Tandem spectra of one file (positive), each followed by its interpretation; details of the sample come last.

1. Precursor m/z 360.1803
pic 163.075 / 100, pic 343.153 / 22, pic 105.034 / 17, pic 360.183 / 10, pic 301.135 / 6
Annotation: [M+NH4]+ of C20H22O5; best candidate, uncertain: Di(propylene glycol) dibenzoate, CC(COCC(C)OC(=O)c1ccccc1)OC(=O)c1ccccc1. Class: Benzene and substituted derivatives. Estimated probability 0.60. Retention 64 s.
Ranked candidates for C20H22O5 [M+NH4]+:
60% Di(propylene glycol) dibenzoate, CC(COCC(C)OC(=O)c1ccccc1)OC(=O)c1ccccc1
14% 2-(2-benzoyloxypropoxy)propyl benzoate, CC(COC(=O)c1ccccc1)OCC(C)OC(=O)c1ccccc1
6% 2-(1-benzoyloxypropan-2-yloxy)propyl benzoate, CC(COC(=O)c1ccccc1)OC(C)COC(=O)c1ccccc1
4% 3-(3-benzoyloxypropoxy)propyl benzoate, O=C(OCCCOCCCOC(=O)c1ccccc1)c1ccccc1
16% none of these

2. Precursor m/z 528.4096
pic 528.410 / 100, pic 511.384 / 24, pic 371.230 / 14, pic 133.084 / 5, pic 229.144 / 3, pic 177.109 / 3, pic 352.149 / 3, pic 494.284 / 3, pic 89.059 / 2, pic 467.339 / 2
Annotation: Tentative composition C26H58NO9+. This spectrum alone may not be enough to confirm it. Estimated probability 0.70. Retention 65 s.
Ranked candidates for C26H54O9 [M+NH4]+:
35% CCCCCCCCCCOCCOCCOCCOCCOCCOCCOCCOCCO
3% CC(C)CCCCCCCOCCOCCOCCOCCOCCOCCOCCOCCO
62% none of these

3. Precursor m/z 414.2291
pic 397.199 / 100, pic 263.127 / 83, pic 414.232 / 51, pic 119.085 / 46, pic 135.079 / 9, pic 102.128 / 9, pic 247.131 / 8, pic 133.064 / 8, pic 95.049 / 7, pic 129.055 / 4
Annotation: Candidate ion formulas, none certain: C24H32NO5+ 0.16. Low-mass fragments fit 119.085 C9H11+, 102.128 C6H16N+, 95.049 C6H7O+. Retention 62 s.

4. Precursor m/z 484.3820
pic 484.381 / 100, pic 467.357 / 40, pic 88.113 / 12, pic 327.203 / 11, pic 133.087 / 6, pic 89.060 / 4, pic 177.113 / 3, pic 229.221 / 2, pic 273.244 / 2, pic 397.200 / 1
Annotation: Precursor loses NH3 to 467.357. Low-mass fragments fit 89.060 C4H9O2+, 88.113 C5H14N+. Retention 67 s.

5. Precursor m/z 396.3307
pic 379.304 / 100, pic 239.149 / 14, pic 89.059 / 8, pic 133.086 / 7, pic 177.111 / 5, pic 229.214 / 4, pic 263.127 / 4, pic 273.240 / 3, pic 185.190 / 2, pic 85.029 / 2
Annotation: Precursor loses NH3 to 379.304. Low-mass fragments fit 133.086 C6H13O3+, 89.059 C4H9O2+. Retention 71 s.

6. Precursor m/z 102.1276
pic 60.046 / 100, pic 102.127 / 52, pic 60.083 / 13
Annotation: Tentative composition C6H16N+. Retention 61 s.

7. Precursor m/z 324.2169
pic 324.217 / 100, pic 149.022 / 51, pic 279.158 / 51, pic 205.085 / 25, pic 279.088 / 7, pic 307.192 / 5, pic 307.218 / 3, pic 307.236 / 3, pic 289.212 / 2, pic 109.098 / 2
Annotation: Candidate ion formulas, none certain: C18H30NO4+ 0.70. Assuming C18H30NO4+: main product ions: 279.158 C16H23O4+, 149.022 C8H5O3+. Precursor loses C2H7N to 279.158. Retention 71 s.

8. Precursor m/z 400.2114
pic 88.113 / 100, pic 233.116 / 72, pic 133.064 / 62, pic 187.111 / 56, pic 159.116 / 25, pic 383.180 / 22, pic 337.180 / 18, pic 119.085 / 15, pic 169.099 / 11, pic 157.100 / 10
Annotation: Fragment formulas: 233.116 C14H17O3+, 187.111 C13H15O+, 159.116 C12H15+, 133.064 C9H9O+. Ion C23H30NO5+, likely [M+NH4]+ of C23H26O5; structure open. Estimated probability 0.91. Retention 65 s.

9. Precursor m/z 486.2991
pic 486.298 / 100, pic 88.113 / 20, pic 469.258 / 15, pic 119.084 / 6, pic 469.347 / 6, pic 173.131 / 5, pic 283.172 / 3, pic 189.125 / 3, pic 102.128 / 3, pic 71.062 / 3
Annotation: Low-mass fragments fit 102.128 C6H16N+, 88.113 C5H14N+. Retention 62 s.

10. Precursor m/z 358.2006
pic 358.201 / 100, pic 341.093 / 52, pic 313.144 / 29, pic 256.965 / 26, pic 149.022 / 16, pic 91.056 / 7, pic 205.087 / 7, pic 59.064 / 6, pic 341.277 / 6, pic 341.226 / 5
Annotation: Precursor loses C2H7N to 313.144. Retention 64 s.

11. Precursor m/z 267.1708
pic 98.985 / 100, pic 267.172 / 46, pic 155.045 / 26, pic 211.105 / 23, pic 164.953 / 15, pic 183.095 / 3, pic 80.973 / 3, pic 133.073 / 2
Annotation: Candidate ion formulas, none certain: C12H28O4P+ 0.10. Retention 71 s.

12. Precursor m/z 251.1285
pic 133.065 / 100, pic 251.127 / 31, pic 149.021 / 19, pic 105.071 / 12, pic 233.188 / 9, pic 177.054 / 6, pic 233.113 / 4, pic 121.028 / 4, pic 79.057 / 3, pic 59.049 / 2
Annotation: Ion C14H19O4+, likely [M+H]+ of C14H18O4; structure open. Class: Benzene and substituted derivatives. Estimated probability 0.80. Retention 61 s.

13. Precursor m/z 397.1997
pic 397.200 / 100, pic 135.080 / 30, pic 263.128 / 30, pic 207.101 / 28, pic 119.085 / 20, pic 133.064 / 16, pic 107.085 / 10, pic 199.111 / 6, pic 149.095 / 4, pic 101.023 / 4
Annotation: Assigned ions: 263.128 C15H19O4+, 207.101 C12H15O3+, 135.080 C9H11O+, 119.085 C9H11+. Tentative composition C24H29O5+. Estimated probability 0.58. Retention 72 s.
Ranked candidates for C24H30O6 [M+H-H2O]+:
10% Dimethyldibenzylidene sorbitol, Cc1ccc(C2OC3COC(c4ccc(C)c(C)c4)OC3C(C(O)CO)O2)cc1C
3% Cc1cc(C)cc(C2OC3COC(c4cc(C)cc(C)c4)OC3C(C(O)CO)O2)c1
87% none of these

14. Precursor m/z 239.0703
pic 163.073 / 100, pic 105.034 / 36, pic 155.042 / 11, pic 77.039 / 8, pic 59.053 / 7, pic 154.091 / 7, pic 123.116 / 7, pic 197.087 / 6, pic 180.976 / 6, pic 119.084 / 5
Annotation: Tentative composition C15H11O3+. This spectrum alone may not be enough to confirm it. Retention 63 s.

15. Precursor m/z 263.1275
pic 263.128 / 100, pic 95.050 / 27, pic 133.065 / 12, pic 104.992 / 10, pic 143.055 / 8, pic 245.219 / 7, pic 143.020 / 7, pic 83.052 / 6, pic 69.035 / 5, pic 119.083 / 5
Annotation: Tentative composition C15H19O4+. This spectrum alone may not be enough to confirm it. Retention 66 s.

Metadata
Sample origin: Mus musculus
Treatment: control diet
Time: 24 weeks of age
Strain: C57BL/6
Material: sciatic nerve
Dataset: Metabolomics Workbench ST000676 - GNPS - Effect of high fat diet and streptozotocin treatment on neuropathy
